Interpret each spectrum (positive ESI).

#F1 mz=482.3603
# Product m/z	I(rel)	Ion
184.0728	100	C5H15NO4P+
104.1076	82	C5H14NO+
482.3594	49	precursor
124.9998	35	C2H6O4P+
105.1096	13
308.2948	12
166.0636	8
185.0777	7
Likely the lipid LPC O-16:0 (C24H52NO6P, [M+H]+). Eluted at 8.3 min.

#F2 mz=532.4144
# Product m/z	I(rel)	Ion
532.4149	100	precursor
256.1326	11	C16H18NO2+
244.1330	6	C15H18NO2+
198.1255	5	C14H16N+
486.4062	3	C35H52N+ (CH2O2 lost)
210.1254	2	C15H16N+
230.1165	2	C14H16NO2+
251.1274	2
245.1347	1
257.1337	1
Tentative composition C36H54NO2+. A better scan would help confirm this. Eluted at 10.4 min.

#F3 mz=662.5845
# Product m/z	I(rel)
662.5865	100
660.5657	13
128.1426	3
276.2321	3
Likely inorganic or metal-containing ion. Eluted at 10.9 min.

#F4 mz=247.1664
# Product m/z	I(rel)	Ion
124.0873	100	C6H10N3+ (C6H9N3 lost)
148.0867	33	C8H10N3+ (C4H9N3 lost)
165.1130	11	C8H13N4+ (C4H6N2 lost)
107.0605	8	C6H7N2+ (C6H12N4 lost)
125.0889	6
189.1130	6	C10H13N4+ (C2H6N2 lost)
149.0889	2
Tentative composition C12H19N6+. Eluted at 14.2 min.

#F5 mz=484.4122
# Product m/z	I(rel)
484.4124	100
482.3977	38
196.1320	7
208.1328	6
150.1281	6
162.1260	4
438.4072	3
Tentative formulas, best first: C32H54NO2+, score 0.83. The first would be C32H53NO2 as [M+H]+. Assuming C32H54NO2+: assigned ions: 438.4072 C31H52N+, 208.1328 C12H18NO2+, 196.1320 C11H18NO2+, 162.1260 C11H16N+, 150.1281 C10H16N+. Eluted at 9.7 min.

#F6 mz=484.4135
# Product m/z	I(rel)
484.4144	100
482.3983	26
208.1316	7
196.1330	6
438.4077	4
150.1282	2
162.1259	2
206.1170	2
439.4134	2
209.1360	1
Losses from the precursor: CH2O2 to 438.4077. Tentative formulas, best first: C32H54NO2+, score 0.90. The first would be C32H53NO2 as [M+H]+. Assuming C32H54NO2+: peaks explained: 438.4077 C31H52N+, 208.1316 C12H18NO2+, 206.1170 C12H16NO2+, 196.1330 C11H18NO2+, 162.1259 C11H16N+, 150.1282 C10H16N+. Eluted at 9.7 min.

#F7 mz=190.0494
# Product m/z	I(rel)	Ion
162.0543	100	C9H8NO2+ (CO lost)
144.0436	64	C9H6NO+ (CH2O2 lost)
116.0499	42	C8H6N+ (C2H2O3 lost)
163.0584	10
145.0461	9
117.0523	4
89.0391	4
130.1199	3
Likely Kynurenic acid, O=C(O)c1cc(=O)c2ccccc2[nH]1 (C10H7NO3, [M+H]+). Eluted at 3.9 min.
Possible structures for C10H7NO3 [M+H]+ (probability): Kynurenic acid, O=C(O)c1cc(=O)c2ccccc2[nH]1 (0.79) | 8-hydroxy-2-quinolinecarboxylic acid, O=C(O)c1ccc2cccc(O)c2n1 (0.05) | something else (0.16)

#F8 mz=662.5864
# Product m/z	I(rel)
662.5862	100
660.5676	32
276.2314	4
Likely inorganic or metal-containing ion. A better scan would help confirm this. Eluted at 10.9 min.

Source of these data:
Study organism: Homo sapiens
Mass spectrometer: maXis
Preparation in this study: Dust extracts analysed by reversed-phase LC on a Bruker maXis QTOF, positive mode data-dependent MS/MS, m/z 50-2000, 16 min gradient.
Title: Mattress Dust
Repository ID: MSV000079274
